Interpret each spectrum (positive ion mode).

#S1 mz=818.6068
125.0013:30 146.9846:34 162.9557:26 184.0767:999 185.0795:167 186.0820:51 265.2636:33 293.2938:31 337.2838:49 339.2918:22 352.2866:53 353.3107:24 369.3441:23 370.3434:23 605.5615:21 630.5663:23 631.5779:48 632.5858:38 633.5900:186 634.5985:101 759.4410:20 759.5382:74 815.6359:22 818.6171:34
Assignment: Best ion formula, uncertain: C48H85NO7P+. Class: Glycerophospholipids. This scan alone may not settle the call. Eluted at 11.6 min.
Assigned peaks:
- 337.2838 = C18H42O3P+
- 352.2866 = C21H38NO3+

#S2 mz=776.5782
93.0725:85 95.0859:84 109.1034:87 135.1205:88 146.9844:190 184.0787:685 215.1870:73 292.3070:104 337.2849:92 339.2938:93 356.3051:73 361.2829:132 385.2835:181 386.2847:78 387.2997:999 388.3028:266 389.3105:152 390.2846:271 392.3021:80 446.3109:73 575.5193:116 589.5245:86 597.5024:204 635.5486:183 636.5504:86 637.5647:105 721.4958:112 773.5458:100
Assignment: By mass alone: 95.0859 C7H11+. No formula scored well. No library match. Eluted at 12.5 min.

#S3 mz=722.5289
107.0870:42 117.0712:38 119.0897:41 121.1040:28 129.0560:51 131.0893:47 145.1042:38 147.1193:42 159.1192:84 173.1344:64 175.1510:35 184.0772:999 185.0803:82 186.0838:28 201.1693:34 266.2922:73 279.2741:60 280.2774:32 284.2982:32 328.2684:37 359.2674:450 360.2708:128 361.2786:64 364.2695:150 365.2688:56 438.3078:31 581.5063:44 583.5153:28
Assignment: Best ion formula, uncertain: C38H77NO9P+. This scan alone may not settle the call. Eluted at 11.8 min.

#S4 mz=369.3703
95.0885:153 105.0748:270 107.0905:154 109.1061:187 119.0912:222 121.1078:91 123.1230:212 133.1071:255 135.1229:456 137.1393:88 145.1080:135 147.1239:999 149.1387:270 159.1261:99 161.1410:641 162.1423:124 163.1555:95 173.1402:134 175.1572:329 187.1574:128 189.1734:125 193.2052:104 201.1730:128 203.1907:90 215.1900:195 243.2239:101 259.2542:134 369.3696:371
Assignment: By mass alone: 163.1555 C6H19N4O+, 149.1387 C5H17N4O+, 147.1239 C5H15N4O+. No formula scored well. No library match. Eluted at 12.1 min.

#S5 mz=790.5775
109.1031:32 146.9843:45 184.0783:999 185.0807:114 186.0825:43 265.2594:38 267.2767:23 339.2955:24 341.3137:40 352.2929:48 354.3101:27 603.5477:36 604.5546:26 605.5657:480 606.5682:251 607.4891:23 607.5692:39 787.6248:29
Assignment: Best ion formula, uncertain: C46H81NO7P+. This scan alone may not settle the call. Much of the strong signal is not assigned to this ion. Eluted at 11.7 min.

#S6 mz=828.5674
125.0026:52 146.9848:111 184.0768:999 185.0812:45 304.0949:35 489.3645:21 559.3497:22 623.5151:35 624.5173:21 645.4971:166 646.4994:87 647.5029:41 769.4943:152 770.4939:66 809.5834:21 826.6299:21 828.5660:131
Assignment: Best ion formula, uncertain: C43H84NNaO10P+. This ion alone may not settle the call. Eluted at 11.6 min.
Assigned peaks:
- 146.9848 = C4H4O4P+
- 646.4994 = C37H69NNaO6+
- 769.4943 = C40H75NaO10P+ (C3H9N lost)
- 770.4939 = C39H74NNaO10P+ (C4H10 lost)
- 828.5660 = precursor

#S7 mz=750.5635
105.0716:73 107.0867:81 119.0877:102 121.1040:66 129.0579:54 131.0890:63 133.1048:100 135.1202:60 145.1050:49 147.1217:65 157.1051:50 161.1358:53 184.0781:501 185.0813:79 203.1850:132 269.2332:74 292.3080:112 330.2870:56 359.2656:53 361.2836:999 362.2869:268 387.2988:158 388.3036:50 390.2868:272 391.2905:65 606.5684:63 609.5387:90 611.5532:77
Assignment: Best ion formula, uncertain: C40H81NO9P+. This scan alone may not settle the call. Eluted at 12.5 min.
Assigned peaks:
- 361.2836 = C20H42O3P+
- 387.2988 = C22H44O3P+
- 390.2868 = C20H40NO6+
- 609.5387 = C38H74O3P+
- 611.5532 = C38H76O3P+

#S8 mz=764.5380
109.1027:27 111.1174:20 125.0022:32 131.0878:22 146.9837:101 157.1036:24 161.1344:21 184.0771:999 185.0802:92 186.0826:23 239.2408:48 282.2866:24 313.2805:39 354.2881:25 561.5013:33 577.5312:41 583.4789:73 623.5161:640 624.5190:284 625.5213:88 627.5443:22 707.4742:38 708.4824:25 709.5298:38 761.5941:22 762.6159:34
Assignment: Best ion formula, uncertain: C40H79NO10P+. This scan alone may not settle the call. Eluted at 11.8 min.
Assigned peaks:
- 146.9837 = C4H4O4P+
- 577.5312 = C34H74O4P+
- 623.5161 = C38H72O4P+

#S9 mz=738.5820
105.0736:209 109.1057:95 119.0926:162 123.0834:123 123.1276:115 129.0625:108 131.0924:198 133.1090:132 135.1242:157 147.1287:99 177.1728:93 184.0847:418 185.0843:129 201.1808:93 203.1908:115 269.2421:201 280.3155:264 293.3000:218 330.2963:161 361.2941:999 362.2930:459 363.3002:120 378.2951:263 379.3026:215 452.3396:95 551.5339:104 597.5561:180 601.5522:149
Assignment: No formula scored well. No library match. Eluted at 12.6 min.

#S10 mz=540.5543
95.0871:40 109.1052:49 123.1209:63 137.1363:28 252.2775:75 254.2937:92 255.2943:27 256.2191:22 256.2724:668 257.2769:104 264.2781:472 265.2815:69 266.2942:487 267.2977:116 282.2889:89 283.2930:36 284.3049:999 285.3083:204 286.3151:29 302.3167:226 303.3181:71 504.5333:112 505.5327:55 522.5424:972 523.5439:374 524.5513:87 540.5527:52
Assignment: Mass differences fit H2O to 522.5424, 2 H2O to 504.5333. No formula scored well. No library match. Eluted at 12.9 min.

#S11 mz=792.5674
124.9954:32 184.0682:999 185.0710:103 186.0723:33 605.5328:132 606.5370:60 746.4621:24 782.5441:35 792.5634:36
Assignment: Best ion formula, uncertain: C42H83NO10P+. This scan alone may not settle the call. Much of the strong signal is not assigned to this ion. Eluted at 12.2 min.

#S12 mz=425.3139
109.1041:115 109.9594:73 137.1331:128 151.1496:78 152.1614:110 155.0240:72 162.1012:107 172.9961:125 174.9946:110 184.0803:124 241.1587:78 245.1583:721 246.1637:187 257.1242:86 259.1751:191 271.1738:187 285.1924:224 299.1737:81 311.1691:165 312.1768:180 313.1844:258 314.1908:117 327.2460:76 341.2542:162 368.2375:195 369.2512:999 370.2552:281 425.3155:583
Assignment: Mass differences fit C4H8 to 369.2512. By mass alone: 137.1331 C10H17+. No formula scored well. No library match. Eluted at 11.6 min.

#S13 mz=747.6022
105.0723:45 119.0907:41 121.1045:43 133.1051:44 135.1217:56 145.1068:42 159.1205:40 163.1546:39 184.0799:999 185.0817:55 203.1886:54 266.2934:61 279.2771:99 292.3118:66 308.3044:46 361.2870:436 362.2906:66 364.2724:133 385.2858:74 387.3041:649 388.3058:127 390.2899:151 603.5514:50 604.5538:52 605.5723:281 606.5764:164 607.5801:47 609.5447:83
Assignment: Candidate ion formulas, none certain: C41H84N2O7P+, score 0.09. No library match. Eluted at 12.4 min.

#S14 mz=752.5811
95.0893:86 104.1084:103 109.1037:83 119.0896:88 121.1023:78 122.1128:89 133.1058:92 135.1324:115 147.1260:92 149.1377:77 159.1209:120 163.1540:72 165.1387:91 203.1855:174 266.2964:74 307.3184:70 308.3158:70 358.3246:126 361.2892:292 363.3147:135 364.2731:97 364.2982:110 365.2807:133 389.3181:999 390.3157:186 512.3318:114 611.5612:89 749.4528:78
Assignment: By mass alone: 165.1387 C10H17N2+, 163.1540 C6H19N4O+, 121.1023 C9H13+. No formula scored well. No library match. Eluted at 12.9 min.

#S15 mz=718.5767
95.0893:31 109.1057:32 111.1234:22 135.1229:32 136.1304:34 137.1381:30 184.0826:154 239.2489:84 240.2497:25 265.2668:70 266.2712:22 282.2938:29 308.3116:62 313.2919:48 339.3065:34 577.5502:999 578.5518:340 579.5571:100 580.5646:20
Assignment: Best ion formula, uncertain: C40H81NO7P+. This scan alone may not settle the call. Eluted at 12.8 min.
Assigned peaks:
- 577.5502 = C38H73O3+

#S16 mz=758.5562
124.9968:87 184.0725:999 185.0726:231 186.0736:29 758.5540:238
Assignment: Tentatively the lipid PC 34:3 (C42H78NO8P, [M+H]+). What was isolated is the M+2 isotope of that ion. Eluted at 12.2 min.

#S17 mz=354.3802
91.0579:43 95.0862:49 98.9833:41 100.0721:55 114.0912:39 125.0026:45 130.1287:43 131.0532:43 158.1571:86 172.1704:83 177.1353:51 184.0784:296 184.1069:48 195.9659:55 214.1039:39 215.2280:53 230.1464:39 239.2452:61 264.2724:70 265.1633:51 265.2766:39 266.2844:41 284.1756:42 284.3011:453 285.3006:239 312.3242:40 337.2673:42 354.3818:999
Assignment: By mass alone: 95.0862 C7H11+. No formula scored well. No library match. Eluted at 11.4 min.

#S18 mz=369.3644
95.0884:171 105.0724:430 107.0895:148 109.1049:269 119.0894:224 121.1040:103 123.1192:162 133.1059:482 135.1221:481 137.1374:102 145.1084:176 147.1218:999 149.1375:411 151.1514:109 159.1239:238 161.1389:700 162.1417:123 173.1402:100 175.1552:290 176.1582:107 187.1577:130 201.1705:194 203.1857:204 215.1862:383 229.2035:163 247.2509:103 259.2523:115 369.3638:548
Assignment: By mass alone: 161.1389 C6H17N4O+. No formula scored well. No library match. Eluted at 12.1 min.

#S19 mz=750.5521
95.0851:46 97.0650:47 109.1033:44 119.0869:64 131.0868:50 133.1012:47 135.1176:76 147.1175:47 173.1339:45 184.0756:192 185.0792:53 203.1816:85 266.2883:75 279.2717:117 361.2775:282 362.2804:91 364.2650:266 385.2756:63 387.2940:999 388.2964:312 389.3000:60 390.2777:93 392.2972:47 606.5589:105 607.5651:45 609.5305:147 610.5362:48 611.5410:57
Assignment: Mass differences fit C2H8NO4P to 609.5305. By mass alone: 135.1176 C10H15+. No formula scored well. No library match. Eluted at 12.4 min.

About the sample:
Organism: Homo sapiens
Acquired on: maXis
Material: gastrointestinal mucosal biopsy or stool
Method: organic extract, maXis
Dataset: Human dataset
Tags: Human, Gastrointestinal tract
